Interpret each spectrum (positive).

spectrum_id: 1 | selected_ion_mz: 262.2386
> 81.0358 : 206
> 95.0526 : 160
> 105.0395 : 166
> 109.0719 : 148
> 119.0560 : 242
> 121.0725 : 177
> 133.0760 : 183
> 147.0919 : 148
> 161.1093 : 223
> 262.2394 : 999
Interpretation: Unknown. tR 3.4 min.

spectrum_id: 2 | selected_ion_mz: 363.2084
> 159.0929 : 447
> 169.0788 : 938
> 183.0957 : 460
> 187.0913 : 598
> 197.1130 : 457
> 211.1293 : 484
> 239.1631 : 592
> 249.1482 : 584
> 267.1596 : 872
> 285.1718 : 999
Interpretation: Unassigned. tR 3.4 min.

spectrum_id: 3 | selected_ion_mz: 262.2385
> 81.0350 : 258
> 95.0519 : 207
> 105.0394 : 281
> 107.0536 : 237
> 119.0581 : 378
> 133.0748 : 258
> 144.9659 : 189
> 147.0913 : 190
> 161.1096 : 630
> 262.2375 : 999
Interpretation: No confident match or formula. tR 3.4 min.

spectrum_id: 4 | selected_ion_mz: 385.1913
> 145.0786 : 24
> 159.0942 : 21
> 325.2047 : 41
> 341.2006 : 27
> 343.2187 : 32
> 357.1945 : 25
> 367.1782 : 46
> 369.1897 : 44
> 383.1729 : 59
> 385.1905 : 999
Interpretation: Precursor loses CO2 to 341.2006. tR 3.5 min.

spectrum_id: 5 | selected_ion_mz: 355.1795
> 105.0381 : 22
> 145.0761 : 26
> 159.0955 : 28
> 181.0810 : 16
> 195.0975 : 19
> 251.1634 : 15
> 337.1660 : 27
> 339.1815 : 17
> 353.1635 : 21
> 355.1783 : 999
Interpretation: Fragments with one fitting formula: 145.0761 C9H9N2+. tR 3.5 min.

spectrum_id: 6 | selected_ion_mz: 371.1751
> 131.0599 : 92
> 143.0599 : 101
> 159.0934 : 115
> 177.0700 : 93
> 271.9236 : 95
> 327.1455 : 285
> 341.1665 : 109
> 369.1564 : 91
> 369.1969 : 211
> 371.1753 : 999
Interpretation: Fragments with one fitting formula: 143.0599 C9H7N2+, 131.0599 C8H7N2+. tR 3.5 min.

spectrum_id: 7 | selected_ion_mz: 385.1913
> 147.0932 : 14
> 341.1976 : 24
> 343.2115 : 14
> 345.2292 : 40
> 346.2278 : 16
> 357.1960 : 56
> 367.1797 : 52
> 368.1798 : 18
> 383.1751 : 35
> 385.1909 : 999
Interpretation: Precursor loses H2O to 367.1797, CO to 357.1960. tR 3.5 min.

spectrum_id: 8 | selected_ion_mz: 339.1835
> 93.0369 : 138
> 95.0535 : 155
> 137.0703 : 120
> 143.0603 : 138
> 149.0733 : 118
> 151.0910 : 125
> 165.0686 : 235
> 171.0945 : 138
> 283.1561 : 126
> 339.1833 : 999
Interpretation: Fragments with one fitting formula: 143.0603 C9H7N2+. tR 3.6 min.

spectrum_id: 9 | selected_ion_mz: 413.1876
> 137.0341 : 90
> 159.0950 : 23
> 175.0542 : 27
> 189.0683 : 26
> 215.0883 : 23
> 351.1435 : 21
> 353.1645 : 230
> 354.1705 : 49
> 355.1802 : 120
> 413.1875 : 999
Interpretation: Fragments with one fitting formula: 137.0341 C6H5N2O2+. tR 3.6 min.

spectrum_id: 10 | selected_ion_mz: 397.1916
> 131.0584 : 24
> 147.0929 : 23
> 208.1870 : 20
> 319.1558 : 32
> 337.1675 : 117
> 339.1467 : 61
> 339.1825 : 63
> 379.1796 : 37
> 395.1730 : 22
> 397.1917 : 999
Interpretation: Precursor loses H2O to 379.1796. tR 3.6 min.

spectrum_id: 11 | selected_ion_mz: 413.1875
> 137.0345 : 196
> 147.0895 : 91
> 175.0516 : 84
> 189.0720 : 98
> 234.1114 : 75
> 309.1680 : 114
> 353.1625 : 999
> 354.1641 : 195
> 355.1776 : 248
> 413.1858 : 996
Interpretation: No annotation. tR 3.7 min.

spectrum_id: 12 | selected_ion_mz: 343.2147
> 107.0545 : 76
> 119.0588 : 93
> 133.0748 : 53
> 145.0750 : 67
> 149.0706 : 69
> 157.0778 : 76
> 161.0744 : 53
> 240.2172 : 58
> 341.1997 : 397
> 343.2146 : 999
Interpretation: Candidate ion formulas, none certain: C17H32N2O3P+ 0.09. tR 3.7 min.

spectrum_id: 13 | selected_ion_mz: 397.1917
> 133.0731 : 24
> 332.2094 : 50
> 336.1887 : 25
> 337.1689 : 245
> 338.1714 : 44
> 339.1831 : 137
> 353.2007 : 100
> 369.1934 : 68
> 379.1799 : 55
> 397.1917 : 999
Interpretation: Precursor loses H2O to 379.1799, CO2 to 353.2007, C2H4O2 to 337.1689. tR 3.7 min.

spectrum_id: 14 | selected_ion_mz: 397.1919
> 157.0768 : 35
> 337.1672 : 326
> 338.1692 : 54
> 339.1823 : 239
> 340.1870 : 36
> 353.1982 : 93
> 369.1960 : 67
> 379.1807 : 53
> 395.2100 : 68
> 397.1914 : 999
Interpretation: Precursor loses H2O to 379.1807, CO to 369.1960. tR 3.7 min.

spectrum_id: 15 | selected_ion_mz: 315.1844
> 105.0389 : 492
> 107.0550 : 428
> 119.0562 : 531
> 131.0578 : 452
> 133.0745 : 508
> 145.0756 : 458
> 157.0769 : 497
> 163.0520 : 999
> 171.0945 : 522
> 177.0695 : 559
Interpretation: Fragments with one fitting formula: 145.0756 C9H9N2+. tR 3.7 min.

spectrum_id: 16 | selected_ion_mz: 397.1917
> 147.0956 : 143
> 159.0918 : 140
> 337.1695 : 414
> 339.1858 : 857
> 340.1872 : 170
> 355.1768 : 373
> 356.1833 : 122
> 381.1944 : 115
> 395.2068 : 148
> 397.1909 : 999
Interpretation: Peaks explained: 339.1858 C24H23N2+, 337.1695 C24H21N2+, 159.0918 C10H11N2+. Best ion formula, uncertain: C26H25N2O2+. tR 3.8 min.
Structure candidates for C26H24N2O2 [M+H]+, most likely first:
  CC(=O)Nc1cc2c(cc1C=Cc1ccccc1)CC(c1ccccc1)N2C(C)=O (0.14)
  N-[5-acetamido-2,4-bis[(E)-2-phenylethenyl]phenyl]acetamide, CC(=O)Nc1cc(NC(C)=O)c(C=Cc2ccccc2)cc1C=Cc1ccccc1 (0.13)
  something else (0.73)

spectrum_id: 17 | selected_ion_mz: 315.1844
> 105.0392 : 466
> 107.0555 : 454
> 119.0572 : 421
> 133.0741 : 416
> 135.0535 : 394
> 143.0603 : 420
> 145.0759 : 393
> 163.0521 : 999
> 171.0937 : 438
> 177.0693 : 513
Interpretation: Fragments with one fitting formula: 145.0759 C9H9N2+, 143.0603 C9H7N2+. tR 3.8 min.

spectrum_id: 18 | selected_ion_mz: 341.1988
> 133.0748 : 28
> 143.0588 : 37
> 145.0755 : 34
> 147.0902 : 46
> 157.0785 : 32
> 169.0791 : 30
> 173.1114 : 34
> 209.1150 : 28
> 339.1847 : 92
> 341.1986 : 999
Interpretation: Unassigned. tR 3.8 min.

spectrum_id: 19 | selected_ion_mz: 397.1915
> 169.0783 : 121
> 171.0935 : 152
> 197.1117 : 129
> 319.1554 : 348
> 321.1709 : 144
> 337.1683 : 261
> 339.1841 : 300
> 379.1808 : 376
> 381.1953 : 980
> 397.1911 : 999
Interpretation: Precursor loses H2O to 379.1808. tR 3.8 min.

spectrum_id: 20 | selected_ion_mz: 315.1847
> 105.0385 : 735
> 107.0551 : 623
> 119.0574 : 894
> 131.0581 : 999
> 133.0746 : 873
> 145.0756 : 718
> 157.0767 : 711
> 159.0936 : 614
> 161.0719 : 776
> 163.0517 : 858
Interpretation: Fragments with one fitting formula: 145.0756 C9H9N2+. tR 3.8 min.

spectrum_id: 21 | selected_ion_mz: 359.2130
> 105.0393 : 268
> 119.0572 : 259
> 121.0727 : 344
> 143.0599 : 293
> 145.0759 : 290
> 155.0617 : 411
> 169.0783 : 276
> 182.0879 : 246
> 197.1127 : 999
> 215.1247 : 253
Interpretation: Fragments with one fitting formula: 145.0759 C9H9N2+, 143.0599 C9H7N2+. tR 3.8 min.

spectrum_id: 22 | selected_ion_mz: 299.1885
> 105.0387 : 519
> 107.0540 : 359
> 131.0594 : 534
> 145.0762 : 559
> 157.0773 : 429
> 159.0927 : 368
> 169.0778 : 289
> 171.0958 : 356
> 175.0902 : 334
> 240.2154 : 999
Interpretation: Fragments with one fitting formula: 145.0762 C9H9N2+. tR 3.8 min.

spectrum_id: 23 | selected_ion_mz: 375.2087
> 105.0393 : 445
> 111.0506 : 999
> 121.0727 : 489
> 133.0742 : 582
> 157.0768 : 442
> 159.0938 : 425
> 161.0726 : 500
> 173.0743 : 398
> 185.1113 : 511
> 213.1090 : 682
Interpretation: Unknown. tR 3.9 min.

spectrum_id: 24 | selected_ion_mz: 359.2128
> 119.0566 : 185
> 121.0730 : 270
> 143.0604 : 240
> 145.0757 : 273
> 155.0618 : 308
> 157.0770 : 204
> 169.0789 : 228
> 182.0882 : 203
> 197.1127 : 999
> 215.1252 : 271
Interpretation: Fragments with one fitting formula: 145.0757 C9H9N2+, 143.0604 C9H7N2+. tR 3.9 min.

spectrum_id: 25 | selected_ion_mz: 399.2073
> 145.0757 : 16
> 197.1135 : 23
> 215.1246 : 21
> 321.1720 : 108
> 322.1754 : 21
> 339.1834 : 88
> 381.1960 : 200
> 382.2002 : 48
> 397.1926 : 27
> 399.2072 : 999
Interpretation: Precursor loses H2O to 381.1960. Fragments with one fitting formula: 145.0757 C9H9N2+. tR 3.9 min.

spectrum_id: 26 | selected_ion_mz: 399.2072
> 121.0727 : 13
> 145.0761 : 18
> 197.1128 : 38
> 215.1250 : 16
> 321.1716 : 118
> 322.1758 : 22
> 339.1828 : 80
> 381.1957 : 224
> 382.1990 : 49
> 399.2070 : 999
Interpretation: Precursor loses H2O to 381.1957. Fragments with one fitting formula: 145.0761 C9H9N2+. tR 3.9 min.

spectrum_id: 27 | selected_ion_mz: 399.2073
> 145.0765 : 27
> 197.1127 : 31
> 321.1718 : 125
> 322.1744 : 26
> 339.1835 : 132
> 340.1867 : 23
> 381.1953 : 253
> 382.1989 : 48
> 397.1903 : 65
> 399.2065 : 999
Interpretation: Precursor loses H2O to 381.1953. tR 3.9 min.

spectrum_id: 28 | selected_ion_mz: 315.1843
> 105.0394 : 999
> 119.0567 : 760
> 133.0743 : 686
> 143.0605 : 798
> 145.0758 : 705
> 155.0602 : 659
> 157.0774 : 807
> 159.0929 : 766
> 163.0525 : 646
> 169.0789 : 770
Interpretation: Fragments with one fitting formula: 145.0758 C9H9N2+, 143.0605 C9H7N2+. tR 3.9 min.

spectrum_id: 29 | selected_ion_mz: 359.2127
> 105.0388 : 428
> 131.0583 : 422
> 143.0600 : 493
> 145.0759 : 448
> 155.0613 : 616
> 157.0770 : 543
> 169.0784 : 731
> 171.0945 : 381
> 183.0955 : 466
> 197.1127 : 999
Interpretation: Fragments with one fitting formula: 145.0759 C9H9N2+, 143.0600 C9H7N2+. tR 3.9 min.

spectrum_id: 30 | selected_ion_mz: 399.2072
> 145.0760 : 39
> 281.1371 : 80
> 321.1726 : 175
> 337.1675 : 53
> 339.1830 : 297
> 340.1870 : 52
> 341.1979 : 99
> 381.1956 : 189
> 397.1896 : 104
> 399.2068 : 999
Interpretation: Precursor loses H2O to 381.1956. Fragments with one fitting formula: 145.0760 C9H9N2+. tR 3.9 min.

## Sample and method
Organism: Lobophytum sp.
Acquired on: maXis
This injection: material: soft coral extract
Project: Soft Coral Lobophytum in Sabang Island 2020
